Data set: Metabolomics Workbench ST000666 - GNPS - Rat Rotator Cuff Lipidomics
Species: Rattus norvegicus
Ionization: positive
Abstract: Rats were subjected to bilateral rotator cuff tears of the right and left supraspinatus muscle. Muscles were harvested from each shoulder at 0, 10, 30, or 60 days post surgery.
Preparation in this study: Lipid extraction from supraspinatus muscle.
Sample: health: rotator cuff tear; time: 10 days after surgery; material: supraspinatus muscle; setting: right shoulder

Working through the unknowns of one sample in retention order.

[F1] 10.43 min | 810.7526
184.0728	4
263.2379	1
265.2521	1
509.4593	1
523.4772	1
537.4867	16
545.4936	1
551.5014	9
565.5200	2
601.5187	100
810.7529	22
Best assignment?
Peaks explained: 551.5014 C35H67O4+, 537.4867 C34H65O4+. Ion formula C50H100NO6+; adduct and structure open. Much of the strong signal is not assigned to this ion.

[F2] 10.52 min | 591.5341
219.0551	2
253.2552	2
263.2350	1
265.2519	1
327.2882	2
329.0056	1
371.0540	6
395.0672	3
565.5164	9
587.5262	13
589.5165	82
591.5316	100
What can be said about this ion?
Ranked ion formulas (unconfirmed): C38H71O4+ 0.62. Top candidate: [M+H]+ of C38H70O4. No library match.

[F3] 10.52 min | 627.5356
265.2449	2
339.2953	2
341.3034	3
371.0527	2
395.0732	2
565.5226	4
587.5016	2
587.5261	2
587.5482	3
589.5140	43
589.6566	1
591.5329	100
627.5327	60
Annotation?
Reads as inorganic or metal-containing ion.

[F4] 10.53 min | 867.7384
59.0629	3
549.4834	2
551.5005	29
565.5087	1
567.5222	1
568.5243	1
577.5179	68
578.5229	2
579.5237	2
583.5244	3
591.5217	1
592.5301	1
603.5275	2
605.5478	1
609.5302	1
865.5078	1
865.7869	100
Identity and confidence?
Best ion formula, uncertain: C56H99O6+.

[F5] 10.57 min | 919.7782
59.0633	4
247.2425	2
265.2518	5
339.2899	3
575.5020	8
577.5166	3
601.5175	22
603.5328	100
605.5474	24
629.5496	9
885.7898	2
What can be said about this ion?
Best ion formula, uncertain: C60H103O6+.

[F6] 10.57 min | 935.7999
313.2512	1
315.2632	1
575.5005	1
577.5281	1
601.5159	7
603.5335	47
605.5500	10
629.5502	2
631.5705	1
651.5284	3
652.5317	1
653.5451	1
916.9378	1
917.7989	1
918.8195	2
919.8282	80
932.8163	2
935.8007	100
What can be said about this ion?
Best ion formula, uncertain: C61H107O6+. This scan alone may not settle the call.

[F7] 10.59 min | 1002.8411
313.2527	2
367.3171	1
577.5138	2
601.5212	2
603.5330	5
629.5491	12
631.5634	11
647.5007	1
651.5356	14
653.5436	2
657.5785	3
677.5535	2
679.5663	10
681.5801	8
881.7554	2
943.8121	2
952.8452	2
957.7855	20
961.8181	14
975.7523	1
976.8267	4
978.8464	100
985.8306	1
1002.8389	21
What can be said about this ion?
Neutral losses: C2H7N to 957.7855. Best ion formula, uncertain: C63H113NNaO6+. Another ion of the same compound would help confirm this.

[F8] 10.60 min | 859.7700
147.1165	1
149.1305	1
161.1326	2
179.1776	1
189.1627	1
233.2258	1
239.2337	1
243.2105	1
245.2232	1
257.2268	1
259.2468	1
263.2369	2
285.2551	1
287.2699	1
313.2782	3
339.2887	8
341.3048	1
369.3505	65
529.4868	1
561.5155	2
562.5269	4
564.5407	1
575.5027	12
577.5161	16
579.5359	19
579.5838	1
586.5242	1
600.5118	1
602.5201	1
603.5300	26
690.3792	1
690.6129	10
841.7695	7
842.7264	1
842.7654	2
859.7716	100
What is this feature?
Peaks explained: 579.5359 C37H71O4+, 577.5161 C37H69O4+, 369.3505 C27H45+. Likely formula C55H102O6 ([M+H]+, ion C55H103O6+). Class: Glycerolipids.

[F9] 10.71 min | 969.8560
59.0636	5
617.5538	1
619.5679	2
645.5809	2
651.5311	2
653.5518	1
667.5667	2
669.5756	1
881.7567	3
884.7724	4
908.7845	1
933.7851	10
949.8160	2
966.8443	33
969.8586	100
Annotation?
Best ion formula, uncertain: C61H113N2O6+. Another ion of the same compound would help confirm this.

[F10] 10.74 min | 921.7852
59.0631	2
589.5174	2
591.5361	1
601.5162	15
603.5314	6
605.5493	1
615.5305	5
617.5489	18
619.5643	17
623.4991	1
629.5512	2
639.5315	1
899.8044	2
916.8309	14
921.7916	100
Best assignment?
Best ion formula, uncertain: C58H106NaO6+.

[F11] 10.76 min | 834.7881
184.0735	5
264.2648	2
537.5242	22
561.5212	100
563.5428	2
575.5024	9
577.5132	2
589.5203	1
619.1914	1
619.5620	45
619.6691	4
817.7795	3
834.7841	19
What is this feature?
Ion formula C53H104NO5+; adduct and structure open. This scan alone may not settle the call.

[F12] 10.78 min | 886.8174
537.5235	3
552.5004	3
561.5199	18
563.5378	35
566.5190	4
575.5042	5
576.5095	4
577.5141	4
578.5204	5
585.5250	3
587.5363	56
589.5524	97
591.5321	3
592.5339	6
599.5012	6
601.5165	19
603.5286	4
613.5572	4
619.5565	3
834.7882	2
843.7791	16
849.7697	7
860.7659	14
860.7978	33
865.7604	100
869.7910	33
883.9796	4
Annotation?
Neutral losses: NH3 to 869.7910. Fragment formulas: 589.5524 C39H73O3+, 563.5378 C37H71O3+. Ion formula C57H108NO5+; adduct and structure open.

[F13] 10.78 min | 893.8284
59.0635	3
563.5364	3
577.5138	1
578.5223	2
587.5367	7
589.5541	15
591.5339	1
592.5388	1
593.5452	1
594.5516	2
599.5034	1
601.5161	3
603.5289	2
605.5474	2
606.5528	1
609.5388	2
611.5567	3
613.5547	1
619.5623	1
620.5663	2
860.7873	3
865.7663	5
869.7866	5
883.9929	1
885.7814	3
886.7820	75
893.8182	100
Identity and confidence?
Best ion formula, uncertain: C56H110NO6+. The selected precursor is its M+1 isotope peak.

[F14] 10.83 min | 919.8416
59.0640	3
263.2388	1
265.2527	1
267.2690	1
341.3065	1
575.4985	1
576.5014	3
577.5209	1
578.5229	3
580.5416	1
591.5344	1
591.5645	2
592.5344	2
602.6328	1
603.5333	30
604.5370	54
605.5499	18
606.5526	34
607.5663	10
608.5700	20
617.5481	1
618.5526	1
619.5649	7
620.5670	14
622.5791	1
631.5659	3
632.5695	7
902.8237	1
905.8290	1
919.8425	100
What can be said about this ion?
Best ion formula, uncertain: C57H111N2O6+. Another ion of the same compound would help confirm this.

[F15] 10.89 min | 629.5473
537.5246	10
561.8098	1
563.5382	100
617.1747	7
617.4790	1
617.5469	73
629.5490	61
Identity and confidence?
Reads as inorganic or metal-containing ion.

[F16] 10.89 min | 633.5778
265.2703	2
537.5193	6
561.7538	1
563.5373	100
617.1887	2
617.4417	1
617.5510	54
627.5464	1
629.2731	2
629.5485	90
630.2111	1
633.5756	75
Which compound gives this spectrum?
Reads as inorganic or metal-containing ion.
